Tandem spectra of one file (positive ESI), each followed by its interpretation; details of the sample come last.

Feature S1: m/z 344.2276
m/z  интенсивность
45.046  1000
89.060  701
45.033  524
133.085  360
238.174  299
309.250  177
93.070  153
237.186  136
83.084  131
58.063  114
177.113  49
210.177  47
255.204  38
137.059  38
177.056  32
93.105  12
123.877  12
By mass alone: 93.070 C7H9+, 89.060 C4H9O2+, 45.033 C2H5O+. Commonly read as 89.060 (polyethylene glycol unit), though other structures fit. tR 144.7 min.

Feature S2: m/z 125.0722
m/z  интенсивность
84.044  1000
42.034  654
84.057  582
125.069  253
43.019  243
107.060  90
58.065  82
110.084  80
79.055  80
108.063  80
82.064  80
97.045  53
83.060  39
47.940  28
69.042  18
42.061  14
By mass alone: 107.060 C6H7N2+, 84.044 C4H6NO+, 79.055 C6H7+, 58.065 C3H8N+, 43.019 C2H3O+, 42.034 C2H4N+. Commonly read as 84.044 (glutamate or glutamine fragment), though other structures fit. tR 144.7 min.

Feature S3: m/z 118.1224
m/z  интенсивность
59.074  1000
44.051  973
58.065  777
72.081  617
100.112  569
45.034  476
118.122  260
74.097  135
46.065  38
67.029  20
[M+H]+ of C6H15NO, probably N,N-Diethylethanolamine, CCN(CC)CCO. Estimated probability 0.80. tR 145.5 min.
Peaks: 44.051 C2H6N+ (loss of C4H10O); 45.034 C2H5O+ (loss of C4H11N); 58.065 C3H8N+ (loss of C3H8O); 72.081 C4H10N+ (loss of C2H6O); 74.097 C4H12N+ (loss of C2H4O); 100.112 C6H14N+ (loss of H2O); 118.122 precursor
Ranked candidates for C6H15NO [M+H]+: 80% N,N-Diethylethanolamine, CCN(CC)CCO; 20% other

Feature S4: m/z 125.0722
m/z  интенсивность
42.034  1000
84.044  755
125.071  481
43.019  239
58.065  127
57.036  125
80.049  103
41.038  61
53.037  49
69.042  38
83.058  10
By mass alone: 80.049 C5H6N+, 58.065 C3H8N+, 43.019 C2H3O+, 42.034 C2H4N+, 41.038 C3H5+. tR 145.6 min.

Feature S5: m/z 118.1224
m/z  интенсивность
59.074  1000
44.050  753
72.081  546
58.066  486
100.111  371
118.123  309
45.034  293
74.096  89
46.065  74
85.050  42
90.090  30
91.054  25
[M+H]+ of C6H15NO, probably N,N-Diethylethanolamine, CCN(CC)CCO. Estimated probability 0.80. tR 144.4 min.
Peaks: 44.050 C2H6N+ (loss of C4H10O); 45.034 C2H5O+ (loss of C4H11N); 46.065 C2H8N+ (loss of C4H8O); 58.066 C3H8N+ (loss of C3H8O); 72.081 C4H10N+ (loss of C2H6O); 74.096 C4H12N+ (loss of C2H4O); 100.111 C6H14N+ (loss of H2O); 118.123 precursor
Ranked candidates for C6H15NO [M+H]+: 80% N,N-Diethylethanolamine, CCN(CC)CCO; 20% other

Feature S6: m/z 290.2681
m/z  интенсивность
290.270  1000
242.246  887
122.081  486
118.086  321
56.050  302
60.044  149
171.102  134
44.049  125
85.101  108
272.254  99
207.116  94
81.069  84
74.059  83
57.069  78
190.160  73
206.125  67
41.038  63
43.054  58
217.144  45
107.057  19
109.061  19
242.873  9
[M+H]+ of C16H35NO3; a weak lead is N,N-bis(2-hydroxyethyl)dodecan-1-amine oxide, CCCCCCCCCCCC[N+]([O-])(CCO)CCO or something close to it. Estimated probability 0.64. tR 144.3 min.
Peaks: 41.038 C3H5+; 43.054 C3H7+; 44.049 C2H6N+; 56.050 C3H6N+; 57.069 C4H9+; 60.044 C2H6NO+; 74.059 C3H8NO+; 81.069 C6H9+; 85.101 C6H13+; 118.086 C5H12NO2+ (loss of C11H24O); 122.081 C4H12NO3+ (loss of C12H24); 242.246 C15H32NO+ (loss of CH4O2); 290.270 precursor
Ranked candidates for C16H35NO3 [M+H]+: 64% N,N-bis(2-hydroxyethyl)dodecan-1-amine oxide, CCCCCCCCCCCC[N+]([O-])(CCO)CCO; 36% other

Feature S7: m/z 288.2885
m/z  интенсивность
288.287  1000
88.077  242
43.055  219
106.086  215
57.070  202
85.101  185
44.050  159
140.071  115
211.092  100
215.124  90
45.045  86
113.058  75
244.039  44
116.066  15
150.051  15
Likely formula C17H37NO2 ([M+H]+, ion C17H38NO2+). Estimated probability 0.82. tR 144.6 min.
Peaks: 43.055 C3H7+; 44.050 C2H6N+; 57.070 C4H9+; 85.101 C6H13+; 106.086 C4H12NO2+ (loss of C13H26); 288.287 precursor
Ranked candidates for C17H34O2 [M+NH4]+: 15% Methyl hexadecanoate, CCCCCCCCCCCCCCCC(=O)OC; 8% FA 17:0, CCCCCCCCCCCCCCCCC(=O)O; 77% other

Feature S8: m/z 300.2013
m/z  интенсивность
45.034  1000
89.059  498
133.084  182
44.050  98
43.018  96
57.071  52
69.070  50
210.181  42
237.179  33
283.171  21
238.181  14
[M+NH4]+ of C12H26O7, probably Hexaethylene glycol, OCCOCCOCCOCCOCCOCCO. Estimated probability 0.89. tR 146.4 min.
Peaks: 43.018 C2H3O+; 45.034 C2H5O+; 57.071 C4H9+; 69.070 C5H9+; 89.059 C4H9O2+
Ranked candidates for C12H26O7 [M+NH4]+: 89% Hexaethylene glycol, OCCOCCOCCOCCOCCOCCO; 11% other

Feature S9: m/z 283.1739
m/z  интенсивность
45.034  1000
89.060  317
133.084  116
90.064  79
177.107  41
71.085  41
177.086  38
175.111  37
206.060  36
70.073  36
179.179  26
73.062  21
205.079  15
Formula candidates: C12H27O7+ (47% of fragment height). Top candidate: [M+H]+ of C12H26O7. Under C12H27O7+: peaks explained: 89.060 C4H9O2+, 71.085 C5H11+, 45.034 C2H5O+. tR 145.7 min.

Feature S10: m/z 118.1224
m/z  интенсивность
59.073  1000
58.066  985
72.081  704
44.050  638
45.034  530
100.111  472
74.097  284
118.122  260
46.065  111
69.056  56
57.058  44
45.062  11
[M+H]+ of C6H15NO, probably N,N-Diethylethanolamine, CCN(CC)CCO. Estimated probability 0.80. tR 144.9 min.
Peaks: 44.050 C2H6N+ (loss of C4H10O); 45.034 C2H5O+ (loss of C4H11N); 46.065 C2H8N+ (loss of C4H8O); 58.066 C3H8N+ (loss of C3H8O); 72.081 C4H10N+ (loss of C2H6O); 74.097 C4H12N+ (loss of C2H4O); 100.111 C6H14N+ (loss of H2O); 118.122 precursor
Ranked candidates for C6H15NO [M+H]+: 80% N,N-Diethylethanolamine, CCN(CC)CCO; 20% other

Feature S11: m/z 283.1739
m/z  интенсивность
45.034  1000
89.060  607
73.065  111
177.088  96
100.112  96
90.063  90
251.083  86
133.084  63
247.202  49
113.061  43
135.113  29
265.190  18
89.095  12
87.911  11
Ion formula probably C12H27O7+. May be an in-source fragment. Estimated probability 0.71. tR 146.3 min.
Peaks: 45.034 C2H5O+; 73.065 C4H9O+; 89.060 C4H9O2+ (loss of C8H18O5)

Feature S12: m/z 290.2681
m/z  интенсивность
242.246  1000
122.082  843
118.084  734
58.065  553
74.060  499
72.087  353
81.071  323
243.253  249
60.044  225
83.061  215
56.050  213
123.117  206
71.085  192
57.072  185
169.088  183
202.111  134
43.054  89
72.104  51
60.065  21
By mass alone: 83.061 C4H7N2+, 74.060 C3H8NO+, 71.085 C5H11+, 60.044 C2H6NO+, 58.065 C3H8N+, 56.050 C3H6N+, 43.054 C3H7+. tR 145.4 min.

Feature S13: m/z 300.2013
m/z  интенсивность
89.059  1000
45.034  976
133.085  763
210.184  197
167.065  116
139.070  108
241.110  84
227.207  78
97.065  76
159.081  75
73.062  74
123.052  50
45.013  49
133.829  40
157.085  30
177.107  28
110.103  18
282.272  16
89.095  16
[M+NH4]+ of C12H26O7, probably Hexaethylene glycol, OCCOCCOCCOCCOCCOCCO. Estimated probability 0.88. tR 145.3 min.
Peaks: 45.034 C2H5O+; 89.059 C4H9O2+; 97.065 C6H9O+; 133.085 C6H13O3+ (loss of C6H17NO4); 159.081 C11H11O+ (loss of CH19NO6)
Ranked candidates for C12H26O7 [M+NH4]+: 88% Hexaethylene glycol, OCCOCCOCCOCCOCCOCCO; 12% other

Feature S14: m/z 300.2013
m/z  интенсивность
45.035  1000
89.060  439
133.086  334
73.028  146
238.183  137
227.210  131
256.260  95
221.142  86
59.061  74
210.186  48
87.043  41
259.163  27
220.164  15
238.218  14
[M+NH4]+ of C12H26O7, probably Hexaethylene glycol, OCCOCCOCCOCCOCCOCCO. Estimated probability 0.87. tR 144.2 min.
Peaks: 45.035 C2H5O+; 73.028 C3H5O2+; 87.043 C4H7O2+; 89.060 C4H9O2+; 133.086 C6H13O3+ (loss of C6H17NO4)
Ranked candidates for C12H26O7 [M+NH4]+: 87% Hexaethylene glycol, OCCOCCOCCOCCOCCOCCO; 13% other

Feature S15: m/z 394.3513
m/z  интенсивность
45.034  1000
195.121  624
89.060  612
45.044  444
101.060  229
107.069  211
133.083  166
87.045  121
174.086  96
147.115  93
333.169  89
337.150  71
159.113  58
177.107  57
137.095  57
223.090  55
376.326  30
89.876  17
Ion formula probably C21H48NO5+. The call may need more than this one scan. Estimated probability 0.62. tR 144.8 min.
Peaks: 45.034 C2H5O+; 87.045 C4H7O2+; 101.060 C5H9O2+; 107.069 C4H11O3+; 137.095 C9H13O+; 195.121 C8H19O5+ (loss of C13H29N)

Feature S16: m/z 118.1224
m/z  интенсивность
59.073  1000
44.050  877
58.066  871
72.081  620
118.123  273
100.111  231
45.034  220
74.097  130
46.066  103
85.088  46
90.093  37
[M+H]+ of C6H15NO, probably N,N-Diethylethanolamine, CCN(CC)CCO. Estimated probability 0.80. tR 146.0 min.
Peaks: 44.050 C2H6N+ (loss of C4H10O); 45.034 C2H5O+ (loss of C4H11N); 46.066 C2H8N+ (loss of C4H8O); 58.066 C3H8N+ (loss of C3H8O); 72.081 C4H10N+ (loss of C2H6O); 74.097 C4H12N+ (loss of C2H4O); 100.111 C6H14N+ (loss of H2O); 118.123 precursor
Ranked candidates for C6H15NO [M+H]+: 80% N,N-Diethylethanolamine, CCN(CC)CCO; 20% other

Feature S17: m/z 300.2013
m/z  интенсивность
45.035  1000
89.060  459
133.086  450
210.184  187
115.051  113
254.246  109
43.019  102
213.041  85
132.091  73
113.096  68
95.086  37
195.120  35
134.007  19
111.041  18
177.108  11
Composition C12H30NO7+; not identified further. tR 144.8 min.

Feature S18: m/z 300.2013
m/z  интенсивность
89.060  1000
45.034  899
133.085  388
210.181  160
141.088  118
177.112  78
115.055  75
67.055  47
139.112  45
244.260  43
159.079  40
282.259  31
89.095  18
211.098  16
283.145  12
[M+NH4]+ of C12H26O7, probably Hexaethylene glycol, OCCOCCOCCOCCOCCOCCO. Estimated probability 0.89. tR 145.9 min.
Peaks: 45.034 C2H5O+; 67.055 C5H7+; 89.060 C4H9O2+; 115.055 C9H7+ (loss of C3H23NO7); 133.085 C6H13O3+ (loss of C6H17NO4); 139.112 C9H15O+ (loss of C3H15NO6); 159.079 C11H11O+ (loss of CH19NO6)
Ranked candidates for C12H26O7 [M+NH4]+: 89% Hexaethylene glycol, OCCOCCOCCOCCOCCOCCO; 11% other

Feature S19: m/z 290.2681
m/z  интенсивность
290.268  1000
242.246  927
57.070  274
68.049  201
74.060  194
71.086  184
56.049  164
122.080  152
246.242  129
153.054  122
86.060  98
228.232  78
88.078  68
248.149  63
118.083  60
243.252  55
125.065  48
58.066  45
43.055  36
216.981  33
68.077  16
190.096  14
[M+H]+ of C16H35NO3; a weak lead is N,N-bis(2-hydroxyethyl)dodecan-1-amine oxide, CCCCCCCCCCCC[N+]([O-])(CCO)CCO or something close to it. Class: Organonitrogen compounds. Estimated probability 0.63. tR 144.8 min.
Peaks: 56.049 C3H6N+; 57.070 C4H9+; 58.066 C3H8N+; 68.049 C4H6N+; 71.086 C5H11+; 74.060 C3H8NO+; 86.060 C4H8NO+; 122.080 C4H12NO3+ (loss of C12H24); 228.232 C14H30NO+ (loss of C2H6O2); 242.246 C15H32NO+ (loss of CH4O2); 246.242 C14H32NO2+ (loss of C2H4O); 290.268 precursor
Ranked candidates for C16H35NO3 [M+H]+: 63% N,N-bis(2-hydroxyethyl)dodecan-1-amine oxide, CCCCCCCCCCCC[N+]([O-])(CCO)CCO; 37% other

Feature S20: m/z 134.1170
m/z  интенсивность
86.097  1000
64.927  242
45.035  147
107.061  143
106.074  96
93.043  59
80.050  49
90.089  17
Ion formula probably C6H16NO2+. The call may need more than this one scan. Estimated probability 0.84. tR 145.8 min.
Peaks: 45.035 C2H5O+ (loss of C4H11NO); 86.097 C5H12N+ (loss of CH4O2)

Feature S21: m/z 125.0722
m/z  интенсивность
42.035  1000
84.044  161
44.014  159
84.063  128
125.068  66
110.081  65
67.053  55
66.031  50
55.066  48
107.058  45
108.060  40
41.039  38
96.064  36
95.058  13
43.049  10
Likely formula C6H8N2O ([M+H]+, ion C6H9N2O+). Estimated probability 0.83. tR 145.9 min.
Peaks: 42.035 C2H4N+ (loss of C4H5NO); 44.014 CH2NO+ (loss of C5H7N); 67.053 C5H7+ (loss of CH2N2O); 84.044 C4H6NO+ (loss of C2H3N)
Ranked candidates for C6H8N2O [M+H]+: 14% 2,4-dimethyl-1H-pyrimidin-6-one, Cc1cc(=O)[nH]c(C)n1; 9% 2,5-dimethyl-5H-pyrimidin-4-one, CC1=NC(=O)C(C)C=N1; 6% 5-methyl-7,7a-dihydroimidazo[5,1-b][1,3]oxazole, CC1=NCC2OC=CN12; 5% 7-methyl-1,4-dihydro-1,4-diazepin-5-one, CC1=CC(=O)NC=CN1; 66% other

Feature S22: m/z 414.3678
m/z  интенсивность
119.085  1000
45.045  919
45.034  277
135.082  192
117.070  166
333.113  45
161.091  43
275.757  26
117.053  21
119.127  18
Formula candidates: C23H48N3O3+ (77% of fragment height). Top candidate: [M+H]+ of C23H47N3O3. Under C23H48N3O3+: peaks explained: 161.091 C6H13N2O3+, 119.085 C9H11+, 117.070 C9H9+, 45.034 C2H5O+. tR 145.0 min.

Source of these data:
Sample origin: Homo sapiens
MS platform: 6545 Q-TOF LC/MS
Dataset: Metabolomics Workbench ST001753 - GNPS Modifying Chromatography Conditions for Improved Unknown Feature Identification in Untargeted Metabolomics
